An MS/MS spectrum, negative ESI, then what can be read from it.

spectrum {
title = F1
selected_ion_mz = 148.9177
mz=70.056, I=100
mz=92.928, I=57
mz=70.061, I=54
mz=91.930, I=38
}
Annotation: Reads as inorganic or metal-containing ion. A better scan would help confirm this. Retention 1441 s. Energy setting: 21.5.

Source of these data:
Source: Solanum lycopersicum
Instrument: Thermo Q Exactive Plus Orbitrap
This injection: treatment: hypoxia (48 h waterlogging); extract: isopropanol/chloroform/methanol lipid extraction; strain: Moneymaker; material: roots; method: C30 reversed phase, negative mode; chromatography: Reversed phase; Thermo Accucore C30 (150 x 2.1mm,2.6um)
Dataset: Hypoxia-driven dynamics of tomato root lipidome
